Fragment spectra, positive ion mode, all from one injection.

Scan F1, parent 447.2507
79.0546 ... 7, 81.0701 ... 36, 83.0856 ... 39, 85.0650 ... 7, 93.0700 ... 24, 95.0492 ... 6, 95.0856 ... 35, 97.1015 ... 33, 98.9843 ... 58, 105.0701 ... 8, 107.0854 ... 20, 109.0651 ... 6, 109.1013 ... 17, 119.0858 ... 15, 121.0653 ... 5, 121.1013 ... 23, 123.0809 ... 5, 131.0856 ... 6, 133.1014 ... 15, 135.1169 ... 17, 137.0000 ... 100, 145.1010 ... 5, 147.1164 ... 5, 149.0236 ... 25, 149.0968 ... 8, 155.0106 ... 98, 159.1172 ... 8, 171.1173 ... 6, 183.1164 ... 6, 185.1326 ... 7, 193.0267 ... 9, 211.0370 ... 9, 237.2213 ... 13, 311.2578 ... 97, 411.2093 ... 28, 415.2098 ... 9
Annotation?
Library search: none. No confident formula. By mass alone: 171.1173 C13H15+, 159.1172 C12H15+, 149.0968 C10H13O+, 135.1169 C10H15+, 133.1014 C10H13+, 131.0856 C10H11+, 123.0809 C8H11O+, 121.1013 C9H13+, 121.0653 C8H9O+, 119.0858 C9H11+, 109.1013 C8H13+, 109.0651 C7H9O+, 107.0854 C8H11+, 105.0701 C8H9+, 97.1015 C7H13+, 95.0856 C7H11+, 95.0492 C6H7O+, 93.0700 C7H9+, 85.0650 C5H9O+, 83.0856 C6H11+, 81.0701 C6H9+, 79.0546 C6H7+. Elutes at 10.6 min.

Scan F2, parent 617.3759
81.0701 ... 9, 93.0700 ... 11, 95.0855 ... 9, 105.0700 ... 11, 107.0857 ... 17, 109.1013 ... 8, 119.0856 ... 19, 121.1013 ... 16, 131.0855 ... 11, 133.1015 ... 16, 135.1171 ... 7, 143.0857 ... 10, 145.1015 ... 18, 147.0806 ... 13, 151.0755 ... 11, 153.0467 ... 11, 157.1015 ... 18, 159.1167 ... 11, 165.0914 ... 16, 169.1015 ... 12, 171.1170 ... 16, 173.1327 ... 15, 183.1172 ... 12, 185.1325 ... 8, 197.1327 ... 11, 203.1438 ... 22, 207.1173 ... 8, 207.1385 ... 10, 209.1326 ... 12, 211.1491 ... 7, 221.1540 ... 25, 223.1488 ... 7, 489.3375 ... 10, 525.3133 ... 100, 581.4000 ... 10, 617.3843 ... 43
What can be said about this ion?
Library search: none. No confident formula. By mass alone: 173.1327 C13H17+, 171.1170 C13H15+, 169.1015 C13H13+, 165.0914 C10H13O2+, 159.1167 C12H15+, 143.0857 C11H11+, 135.1171 C10H15+, 133.1015 C10H13+, 131.0855 C10H11+, 121.1013 C9H13+, 119.0856 C9H11+, 109.1013 C8H13+, 107.0857 C8H11+, 105.0700 C8H9+, 95.0855 C7H11+, 93.0700 C7H9+, 81.0701 C6H9+. Elutes at 10.7 min.

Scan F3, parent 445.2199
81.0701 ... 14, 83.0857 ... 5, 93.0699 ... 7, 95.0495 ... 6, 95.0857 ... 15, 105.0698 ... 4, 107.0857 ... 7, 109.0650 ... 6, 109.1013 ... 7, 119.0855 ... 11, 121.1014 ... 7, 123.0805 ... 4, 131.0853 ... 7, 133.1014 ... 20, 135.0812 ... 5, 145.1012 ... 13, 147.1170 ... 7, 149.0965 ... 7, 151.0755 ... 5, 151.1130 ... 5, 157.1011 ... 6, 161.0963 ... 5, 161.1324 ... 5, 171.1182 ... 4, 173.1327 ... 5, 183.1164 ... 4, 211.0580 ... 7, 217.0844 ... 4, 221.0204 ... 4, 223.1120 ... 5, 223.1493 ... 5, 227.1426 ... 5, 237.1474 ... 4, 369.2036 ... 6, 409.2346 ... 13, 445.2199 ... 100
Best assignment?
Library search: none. No confident formula. By mass alone: 173.1327 C13H17+, 161.1324 C12H17+, 149.0965 C10H13O+, 147.1170 C11H15+, 135.0812 C9H11O+, 133.1014 C10H13+, 131.0853 C10H11+, 123.0805 C8H11O+, 121.1014 C9H13+, 119.0855 C9H11+, 109.1013 C8H13+, 109.0650 C7H9O+, 107.0857 C8H11+, 105.0698 C8H9+, 95.0857 C7H11+, 95.0495 C6H7O+, 93.0699 C7H9+, 83.0857 C6H11+, 81.0701 C6H9+. Elutes at 10.7 min.

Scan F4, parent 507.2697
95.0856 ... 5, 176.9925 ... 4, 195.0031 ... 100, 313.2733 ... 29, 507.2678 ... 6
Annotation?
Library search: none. No confident formula. Elutes at 10.7 min.

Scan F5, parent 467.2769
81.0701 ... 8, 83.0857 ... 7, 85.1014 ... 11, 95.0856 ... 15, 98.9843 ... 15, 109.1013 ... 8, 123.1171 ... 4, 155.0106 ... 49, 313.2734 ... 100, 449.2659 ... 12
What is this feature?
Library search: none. No confident formula. By mass alone: 109.1013 C8H13+, 95.0856 C7H11+, 85.1014 C6H13+, 83.0857 C6H11+, 81.0701 C6H9+. Elutes at 10.7 min.

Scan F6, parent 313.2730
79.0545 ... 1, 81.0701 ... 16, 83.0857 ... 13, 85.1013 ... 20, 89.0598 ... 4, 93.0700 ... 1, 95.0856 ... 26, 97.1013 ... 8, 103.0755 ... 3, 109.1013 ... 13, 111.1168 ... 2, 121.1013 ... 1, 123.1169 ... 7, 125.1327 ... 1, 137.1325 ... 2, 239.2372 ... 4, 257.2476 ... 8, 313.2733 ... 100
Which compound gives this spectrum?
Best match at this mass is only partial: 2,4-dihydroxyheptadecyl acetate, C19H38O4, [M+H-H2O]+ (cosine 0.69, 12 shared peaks). No confident formula. By mass alone: 137.1325 C10H17+, 125.1327 C9H17+, 123.1169 C9H15+, 111.1168 C8H15+, 109.1013 C8H13+, 103.0755 C5H11O2+, 97.1013 C7H13+, 95.0856 C7H11+, 89.0598 C4H9O2+, 85.1013 C6H13+, 83.0857 C6H11+, 81.0701 C6H9+. Often a marker: 89.0598 (polyethylene glycol unit); isomers are possible. Elutes at 10.7 min.

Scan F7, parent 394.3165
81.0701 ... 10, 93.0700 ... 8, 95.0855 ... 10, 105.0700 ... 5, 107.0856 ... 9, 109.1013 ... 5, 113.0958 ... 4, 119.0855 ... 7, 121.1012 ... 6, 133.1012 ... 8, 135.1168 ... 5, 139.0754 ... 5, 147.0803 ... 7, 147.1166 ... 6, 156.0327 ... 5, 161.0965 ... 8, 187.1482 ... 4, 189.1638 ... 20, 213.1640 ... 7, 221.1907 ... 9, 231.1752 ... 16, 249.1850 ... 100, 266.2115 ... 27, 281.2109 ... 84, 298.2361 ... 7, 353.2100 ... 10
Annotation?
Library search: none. No confident formula. By mass alone: 147.1166 C11H15+, 135.1168 C10H15+, 133.1012 C10H13+, 121.1012 C9H13+, 119.0855 C9H11+, 107.0856 C8H11+, 95.0855 C7H11+, 93.0700 C7H9+, 81.0701 C6H9+. Elutes at 10.7 min.

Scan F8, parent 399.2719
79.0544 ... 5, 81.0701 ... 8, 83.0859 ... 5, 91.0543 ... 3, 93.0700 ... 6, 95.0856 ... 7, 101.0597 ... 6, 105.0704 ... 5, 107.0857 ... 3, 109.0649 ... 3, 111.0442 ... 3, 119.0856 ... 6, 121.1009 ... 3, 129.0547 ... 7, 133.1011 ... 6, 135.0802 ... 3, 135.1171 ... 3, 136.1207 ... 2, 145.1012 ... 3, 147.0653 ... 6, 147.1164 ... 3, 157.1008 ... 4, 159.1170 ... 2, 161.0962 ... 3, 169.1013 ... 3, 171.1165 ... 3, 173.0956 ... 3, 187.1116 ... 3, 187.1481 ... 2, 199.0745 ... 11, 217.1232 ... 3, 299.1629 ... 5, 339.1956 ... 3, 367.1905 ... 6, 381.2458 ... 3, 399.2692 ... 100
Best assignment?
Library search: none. No confident formula. By mass alone: 171.1165 C13H15+, 169.1013 C13H13+, 159.1170 C12H15+, 147.1164 C11H15+, 147.0653 C6H11O4+, 135.1171 C10H15+, 133.1011 C10H13+, 129.0547 C6H9O3+, 121.1009 C9H13+, 119.0856 C9H11+, 111.0442 C6H7O2+, 109.0649 C7H9O+, 107.0857 C8H11+, 105.0704 C8H9+, 101.0597 C5H9O2+, 95.0856 C7H11+, 93.0700 C7H9+, 91.0543 C7H7+, 83.0859 C6H11+, 81.0701 C6H9+, 79.0544 C6H7+. Often a marker: 91.0543 (benzyl or tropylium); isomers are possible. Elutes at 10.7 min.

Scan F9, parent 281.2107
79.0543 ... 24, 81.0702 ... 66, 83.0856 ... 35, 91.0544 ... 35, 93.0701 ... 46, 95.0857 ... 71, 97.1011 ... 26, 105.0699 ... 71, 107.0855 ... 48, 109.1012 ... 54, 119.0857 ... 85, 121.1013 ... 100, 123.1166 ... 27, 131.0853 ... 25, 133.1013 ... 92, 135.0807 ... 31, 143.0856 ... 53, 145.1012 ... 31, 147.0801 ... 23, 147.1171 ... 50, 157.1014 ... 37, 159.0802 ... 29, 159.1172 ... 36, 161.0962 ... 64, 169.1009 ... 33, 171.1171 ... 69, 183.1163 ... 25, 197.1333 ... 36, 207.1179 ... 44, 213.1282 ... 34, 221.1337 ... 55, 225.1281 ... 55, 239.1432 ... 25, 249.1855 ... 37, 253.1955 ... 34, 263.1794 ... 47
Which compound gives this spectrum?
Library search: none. No confident formula. By mass alone: 147.1171 C11H15+, 135.0807 C9H11O+, 133.1013 C10H13+, 123.1166 C9H15+, 121.1013 C9H13+, 119.0857 C9H11+, 109.1012 C8H13+, 107.0855 C8H11+, 105.0699 C8H9+, 97.1011 C7H13+, 95.0857 C7H11+, 93.0701 C7H9+, 91.0544 C7H7+, 83.0856 C6H11+, 81.0702 C6H9+, 79.0543 C6H7+. Often a marker: 91.0544 (benzyl or tropylium); isomers are possible. Elutes at 10.7 min.

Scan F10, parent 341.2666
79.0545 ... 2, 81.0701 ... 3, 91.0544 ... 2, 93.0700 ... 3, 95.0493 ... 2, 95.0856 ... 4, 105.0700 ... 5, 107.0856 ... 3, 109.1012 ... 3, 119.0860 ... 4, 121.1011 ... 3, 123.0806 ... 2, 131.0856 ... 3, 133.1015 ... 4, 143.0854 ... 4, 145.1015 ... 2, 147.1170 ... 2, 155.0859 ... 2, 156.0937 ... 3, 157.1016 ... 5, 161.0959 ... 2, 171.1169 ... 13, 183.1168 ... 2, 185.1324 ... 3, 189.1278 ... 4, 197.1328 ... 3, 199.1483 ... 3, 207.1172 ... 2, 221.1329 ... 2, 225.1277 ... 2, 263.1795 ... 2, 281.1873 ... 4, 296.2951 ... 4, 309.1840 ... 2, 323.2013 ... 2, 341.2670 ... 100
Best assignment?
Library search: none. No confident formula. By mass alone: 133.1015 C10H13+, 131.0856 C10H11+, 123.0806 C8H11O+, 121.1011 C9H13+, 119.0860 C9H11+, 109.1012 C8H13+, 107.0856 C8H11+, 105.0700 C8H9+, 95.0856 C7H11+, 95.0493 C6H7O+, 93.0700 C7H9+, 91.0544 C7H7+, 81.0701 C6H9+, 79.0545 C6H7+. Often a marker: 91.0544 (benzyl or tropylium); isomers are possible. Elutes at 10.8 min.

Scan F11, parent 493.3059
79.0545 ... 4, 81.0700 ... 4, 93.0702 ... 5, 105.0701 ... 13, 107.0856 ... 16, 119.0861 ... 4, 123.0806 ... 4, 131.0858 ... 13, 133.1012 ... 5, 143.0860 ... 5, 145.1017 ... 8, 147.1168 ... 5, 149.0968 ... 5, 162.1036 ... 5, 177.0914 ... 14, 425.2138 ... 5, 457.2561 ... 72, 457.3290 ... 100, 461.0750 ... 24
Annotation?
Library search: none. No confident formula. By mass alone: 133.1012 C10H13+, 131.0858 C10H11+, 107.0856 C8H11+, 105.0701 C8H9+. Elutes at 10.8 min.

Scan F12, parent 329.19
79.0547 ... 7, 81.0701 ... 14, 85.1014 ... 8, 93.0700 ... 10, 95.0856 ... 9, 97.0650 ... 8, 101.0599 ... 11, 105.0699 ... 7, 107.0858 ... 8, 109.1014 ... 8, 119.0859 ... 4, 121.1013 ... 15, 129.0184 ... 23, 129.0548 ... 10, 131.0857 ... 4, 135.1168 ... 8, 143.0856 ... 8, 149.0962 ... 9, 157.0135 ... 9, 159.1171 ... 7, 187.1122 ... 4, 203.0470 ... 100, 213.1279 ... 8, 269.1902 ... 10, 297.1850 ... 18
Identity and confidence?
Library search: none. No confident formula. By mass alone: 159.1171 C12H15+, 149.0962 C10H13O+, 143.0856 C11H11+, 135.1168 C10H15+, 129.0548 C6H9O3+, 129.0184 C5H5O4+, 121.1013 C9H13+, 109.1014 C8H13+, 107.0858 C8H11+, 105.0699 C8H9+, 101.0599 C5H9O2+, 97.0650 C6H9O+, 95.0856 C7H11+, 93.0700 C7H9+, 85.1014 C6H13+, 81.0701 C6H9+, 79.0547 C6H7+. Elutes at 10.8 min.

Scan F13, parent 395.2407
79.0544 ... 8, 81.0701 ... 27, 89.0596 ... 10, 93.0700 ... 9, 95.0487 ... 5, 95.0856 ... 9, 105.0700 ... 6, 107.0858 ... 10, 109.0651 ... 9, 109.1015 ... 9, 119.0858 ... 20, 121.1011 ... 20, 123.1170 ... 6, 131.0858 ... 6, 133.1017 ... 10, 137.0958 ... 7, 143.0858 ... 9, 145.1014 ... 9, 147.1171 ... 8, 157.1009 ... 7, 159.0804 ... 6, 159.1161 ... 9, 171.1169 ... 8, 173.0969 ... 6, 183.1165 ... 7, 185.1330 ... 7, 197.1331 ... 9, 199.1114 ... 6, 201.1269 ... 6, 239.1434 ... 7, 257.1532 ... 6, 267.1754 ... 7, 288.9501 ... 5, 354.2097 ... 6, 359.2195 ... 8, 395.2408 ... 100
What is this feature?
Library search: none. No confident formula. By mass alone: 171.1169 C13H15+, 147.1171 C11H15+, 143.0858 C11H11+, 133.1017 C10H13+, 131.0858 C10H11+, 123.1170 C9H15+, 121.1011 C9H13+, 119.0858 C9H11+, 109.1015 C8H13+, 109.0651 C7H9O+, 107.0858 C8H11+, 105.0700 C8H9+, 95.0856 C7H11+, 93.0700 C7H9+, 89.0596 C4H9O2+, 81.0701 C6H9+, 79.0544 C6H7+. Often a marker: 89.0596 (polyethylene glycol unit); isomers are possible. Elutes at 10.8 min.

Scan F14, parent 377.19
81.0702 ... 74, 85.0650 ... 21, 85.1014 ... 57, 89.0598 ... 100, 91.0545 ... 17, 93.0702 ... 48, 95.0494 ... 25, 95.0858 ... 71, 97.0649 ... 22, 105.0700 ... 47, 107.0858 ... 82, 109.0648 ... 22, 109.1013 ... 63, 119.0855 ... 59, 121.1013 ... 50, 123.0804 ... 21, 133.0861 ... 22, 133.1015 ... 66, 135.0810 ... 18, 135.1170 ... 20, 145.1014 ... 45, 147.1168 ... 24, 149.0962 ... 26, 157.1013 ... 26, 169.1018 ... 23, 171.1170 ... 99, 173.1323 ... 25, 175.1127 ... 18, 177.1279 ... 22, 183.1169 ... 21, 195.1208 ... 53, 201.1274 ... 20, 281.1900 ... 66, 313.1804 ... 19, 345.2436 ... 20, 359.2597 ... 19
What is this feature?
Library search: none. No confident formula. By mass alone: 173.1323 C13H17+, 171.1170 C13H15+, 169.1018 C13H13+, 149.0962 C10H13O+, 147.1168 C11H15+, 135.1170 C10H15+, 135.0810 C9H11O+, 133.1015 C10H13+, 133.0861 C6H13O3+, 123.0804 C8H11O+, 121.1013 C9H13+, 119.0855 C9H11+, 109.1013 C8H13+, 109.0648 C7H9O+, 107.0858 C8H11+, 105.0700 C8H9+, 97.0649 C6H9O+, 95.0858 C7H11+, 95.0494 C6H7O+, 93.0702 C7H9+, 91.0545 C7H7+, 89.0598 C4H9O2+, 85.1014 C6H13+, 85.0650 C5H9O+, 81.0702 C6H9+. Often a marker: 133.0861 (polyethylene glycol unit), 91.0545 (benzyl or tropylium), 89.0598 (polyethylene glycol unit); isomers are possible. Elutes at 10.8 min.

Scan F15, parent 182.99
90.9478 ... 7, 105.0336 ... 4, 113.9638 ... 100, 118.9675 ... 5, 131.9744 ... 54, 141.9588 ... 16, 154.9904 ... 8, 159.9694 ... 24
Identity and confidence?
Reads as inorganic or metal-containing ion. Confidence 0.80. Elutes at 10.8 min.

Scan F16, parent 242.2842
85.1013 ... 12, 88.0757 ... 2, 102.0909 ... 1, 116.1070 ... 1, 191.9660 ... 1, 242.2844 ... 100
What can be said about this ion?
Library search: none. No confident formula. By mass alone: 85.1013 C6H13+. Elutes at 10.9 min.

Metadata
Source given for the study: environmental samples
Instrument: Q Exactive
Method: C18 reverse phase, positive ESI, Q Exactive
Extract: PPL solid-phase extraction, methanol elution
Material: seawater dissolved organic matter
Study: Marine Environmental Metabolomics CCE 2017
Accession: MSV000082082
